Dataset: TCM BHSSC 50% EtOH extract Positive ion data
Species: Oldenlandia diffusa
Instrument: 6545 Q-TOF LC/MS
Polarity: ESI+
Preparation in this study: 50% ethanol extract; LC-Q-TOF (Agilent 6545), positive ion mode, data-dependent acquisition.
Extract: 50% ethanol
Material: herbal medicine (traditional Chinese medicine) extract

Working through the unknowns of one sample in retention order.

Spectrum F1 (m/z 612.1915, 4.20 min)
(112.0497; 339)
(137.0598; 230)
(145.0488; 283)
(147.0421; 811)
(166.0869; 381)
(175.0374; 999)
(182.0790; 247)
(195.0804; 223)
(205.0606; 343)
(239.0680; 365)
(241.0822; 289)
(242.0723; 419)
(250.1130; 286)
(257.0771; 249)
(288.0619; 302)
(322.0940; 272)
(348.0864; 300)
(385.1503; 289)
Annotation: Fragments: 239.0680 C15H11O3+, 175.0374 C10H7O3+, 166.0869 C9H12NO2+, 147.0421 C9H7O2+. Ion formula probably C27H34NO15+.

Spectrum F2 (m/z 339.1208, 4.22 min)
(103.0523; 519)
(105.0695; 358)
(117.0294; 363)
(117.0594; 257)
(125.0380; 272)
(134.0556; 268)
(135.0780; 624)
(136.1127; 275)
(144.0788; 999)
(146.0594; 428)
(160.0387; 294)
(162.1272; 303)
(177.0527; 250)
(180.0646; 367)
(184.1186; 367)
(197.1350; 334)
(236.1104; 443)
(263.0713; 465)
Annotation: Small ions: 162.1272 C11H16N+, 136.1127 C9H14N+, 105.0695 C8H9+. No confident formula. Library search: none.

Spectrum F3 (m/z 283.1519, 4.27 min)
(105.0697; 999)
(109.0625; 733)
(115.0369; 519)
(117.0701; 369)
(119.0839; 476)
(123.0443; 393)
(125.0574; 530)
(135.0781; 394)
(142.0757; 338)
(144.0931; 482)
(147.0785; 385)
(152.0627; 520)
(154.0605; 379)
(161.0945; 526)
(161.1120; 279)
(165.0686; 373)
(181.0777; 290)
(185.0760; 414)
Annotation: Small ions: 117.0701 C9H9+, 105.0697 C8H9+. No confident formula. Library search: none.

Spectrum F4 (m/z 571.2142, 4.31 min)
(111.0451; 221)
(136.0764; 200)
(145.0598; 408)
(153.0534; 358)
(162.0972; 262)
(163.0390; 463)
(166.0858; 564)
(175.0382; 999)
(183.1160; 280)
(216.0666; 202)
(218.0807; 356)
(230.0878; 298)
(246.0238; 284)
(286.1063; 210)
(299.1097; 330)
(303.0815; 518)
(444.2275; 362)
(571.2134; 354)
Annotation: Small ions: 136.0764 C8H10NO+, 111.0451 C6H7O2+. No confident formula. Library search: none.

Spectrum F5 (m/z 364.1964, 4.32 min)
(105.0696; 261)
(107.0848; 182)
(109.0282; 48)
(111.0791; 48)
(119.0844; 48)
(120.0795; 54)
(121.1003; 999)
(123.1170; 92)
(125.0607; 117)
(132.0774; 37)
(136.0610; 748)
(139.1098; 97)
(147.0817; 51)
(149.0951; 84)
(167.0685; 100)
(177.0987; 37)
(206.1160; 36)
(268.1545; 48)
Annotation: Fragment formulas: 167.0685 C9H11O3+, 149.0951 C10H13O+, 125.0607 C7H9O2+, 123.1170 C9H15+, 107.0848 C8H11+, 105.0696 C8H9+. Ion formula probably C16H30NO8+.

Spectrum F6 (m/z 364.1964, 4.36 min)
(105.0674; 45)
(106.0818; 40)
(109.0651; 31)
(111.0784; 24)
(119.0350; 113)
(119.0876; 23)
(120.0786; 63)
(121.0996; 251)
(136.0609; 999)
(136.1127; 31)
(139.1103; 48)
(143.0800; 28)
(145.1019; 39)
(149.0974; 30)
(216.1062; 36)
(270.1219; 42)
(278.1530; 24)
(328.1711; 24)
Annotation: Ion formula probably C16H30NO8+. A better scan would help confirm this.

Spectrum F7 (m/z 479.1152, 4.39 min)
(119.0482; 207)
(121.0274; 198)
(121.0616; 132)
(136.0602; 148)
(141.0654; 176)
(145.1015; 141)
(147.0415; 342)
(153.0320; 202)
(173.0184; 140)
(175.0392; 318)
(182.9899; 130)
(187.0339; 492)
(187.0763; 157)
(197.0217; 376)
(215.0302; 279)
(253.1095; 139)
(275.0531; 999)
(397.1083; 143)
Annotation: Peaks explained: 215.0302 C10H8NaO4+, 175.0392 C10H7O3+, 147.0415 C7H8NaO2+. Ion formula probably C20H24NaO12+.

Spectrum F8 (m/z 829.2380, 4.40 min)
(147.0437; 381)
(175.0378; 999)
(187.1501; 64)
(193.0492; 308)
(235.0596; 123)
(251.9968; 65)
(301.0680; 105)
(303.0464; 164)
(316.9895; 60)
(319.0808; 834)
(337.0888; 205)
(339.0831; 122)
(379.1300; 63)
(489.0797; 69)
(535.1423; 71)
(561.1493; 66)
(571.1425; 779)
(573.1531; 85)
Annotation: Fragments: 571.1425 C28H27O13+, 319.0808 C16H15O7+, 175.0378 C10H7O3+, 147.0437 C9H7O2+. Likely formula C36H44O22 ([M+H]+, ion C36H45O22+). Likely class: Organooxygen compounds.
Possible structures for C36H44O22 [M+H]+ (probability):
CC(=O)OCC1=CC(O)C2C(C(=O)OC3C(OC4OC=C5C(=O)OC6C=C(COC(C)=O)C4C56)OC(CO)C(O)C3O)=COC(OC3OC(CO)C(O)C(O)C3O)C12: 0.23
CC(=O)OCC1=CC(O)C2C(C(=O)OCC3OC(OC4OC=C5C(=O)OC6C=C(COC(C)=O)C4C56)C(O)C(O)C3O)=COC(OC3OC(CO)C(O)C(O)C3O)C12: 0.21
other: 0.56

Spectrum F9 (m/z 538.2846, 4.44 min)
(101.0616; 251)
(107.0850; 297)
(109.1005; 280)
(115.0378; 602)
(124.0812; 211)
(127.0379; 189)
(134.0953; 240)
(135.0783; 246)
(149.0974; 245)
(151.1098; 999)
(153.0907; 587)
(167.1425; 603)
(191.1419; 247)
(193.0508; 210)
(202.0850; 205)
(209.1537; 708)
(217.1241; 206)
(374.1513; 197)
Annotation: Assigned ions: 209.1537 C13H21O2+, 167.1425 C11H19O+, 151.1098 C10H15O+, 115.0378 C5H7O3+. Ion formula probably C24H44NO12+.

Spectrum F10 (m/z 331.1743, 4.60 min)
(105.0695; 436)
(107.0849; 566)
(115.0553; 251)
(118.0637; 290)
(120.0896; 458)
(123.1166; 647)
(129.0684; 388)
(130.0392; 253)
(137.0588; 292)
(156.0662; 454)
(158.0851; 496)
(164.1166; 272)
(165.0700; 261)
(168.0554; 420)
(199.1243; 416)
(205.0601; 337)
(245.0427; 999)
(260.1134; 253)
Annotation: Small ions: 123.1166 C9H15+, 107.0849 C8H11+, 105.0695 C8H9+. No confident formula. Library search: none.

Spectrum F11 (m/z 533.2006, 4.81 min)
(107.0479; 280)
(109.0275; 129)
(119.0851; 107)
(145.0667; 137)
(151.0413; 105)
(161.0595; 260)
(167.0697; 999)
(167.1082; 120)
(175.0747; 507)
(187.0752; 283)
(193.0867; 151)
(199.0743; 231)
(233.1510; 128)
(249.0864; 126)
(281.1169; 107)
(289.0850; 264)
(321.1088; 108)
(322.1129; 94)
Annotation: Fragments: 187.0752 C12H11O2+, 175.0747 C11H11O2+, 167.0697 C9H11O3+, 107.0479 C7H7O+. Ion formula probably C27H33O11+.

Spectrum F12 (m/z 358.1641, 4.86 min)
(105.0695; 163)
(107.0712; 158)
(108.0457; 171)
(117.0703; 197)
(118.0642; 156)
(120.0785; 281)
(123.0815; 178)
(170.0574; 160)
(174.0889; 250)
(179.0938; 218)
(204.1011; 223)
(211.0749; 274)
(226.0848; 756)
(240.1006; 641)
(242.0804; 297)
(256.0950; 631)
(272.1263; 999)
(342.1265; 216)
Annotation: Peaks explained: 272.1263 C16H18NO3+, 256.0950 C15H14NO3+, 242.0804 C14H12NO3+, 240.1006 C15H14NO2+, 226.0848 C14H12NO2+, 211.0749 C14H11O2+. Ion formula probably C20H24NO5+.

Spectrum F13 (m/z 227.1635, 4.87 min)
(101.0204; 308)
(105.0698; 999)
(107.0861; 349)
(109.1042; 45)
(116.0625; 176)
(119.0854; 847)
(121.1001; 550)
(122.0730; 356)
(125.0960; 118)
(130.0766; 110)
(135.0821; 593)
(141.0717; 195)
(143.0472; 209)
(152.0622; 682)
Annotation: Main product ions: 125.0960 C8H13O+, 119.0854 C9H11+, 107.0861 C8H11+, 105.0698 C8H9+. Ion formula probably C13H23O3+.

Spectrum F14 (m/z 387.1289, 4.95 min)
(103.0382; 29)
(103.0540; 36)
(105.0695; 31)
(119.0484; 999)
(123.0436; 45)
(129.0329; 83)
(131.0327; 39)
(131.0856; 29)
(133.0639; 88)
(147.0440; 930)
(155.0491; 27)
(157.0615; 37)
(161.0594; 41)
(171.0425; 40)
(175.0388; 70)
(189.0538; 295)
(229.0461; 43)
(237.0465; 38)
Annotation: Fragment formulas: 147.0440 C9H7O2+, 119.0484 C8H7O+. Tentatively gardenoside, COC(=O)C1=COC(OC2OC(CO)C(O)C(O)C2O)C2C1C=CC2(O)CO or a related isomer (C17H24O11, [M+H-H2O]+). Likely class: Prenol lipids.
Possible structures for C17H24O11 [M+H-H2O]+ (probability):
gardenoside, COC(=O)C1=COC(OC2OC(CO)C(O)C(O)C2O)C2C1C=CC2(O)CO: 0.10
Theviridoside, COC(=O)C1=COC(OC2OC(CO)C(O)C(O)C2O)C2C(CO)=CCC12O: 0.04
other: 0.86

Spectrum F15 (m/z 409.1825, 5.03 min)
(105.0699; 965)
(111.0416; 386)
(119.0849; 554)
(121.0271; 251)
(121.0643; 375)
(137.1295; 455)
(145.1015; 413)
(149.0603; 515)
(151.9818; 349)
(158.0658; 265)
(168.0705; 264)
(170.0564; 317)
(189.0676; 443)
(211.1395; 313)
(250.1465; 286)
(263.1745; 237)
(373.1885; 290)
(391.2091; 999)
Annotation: Small ions: 145.1015 C11H13+, 119.0849 C9H11+, 105.0699 C8H9+. No confident formula. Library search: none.
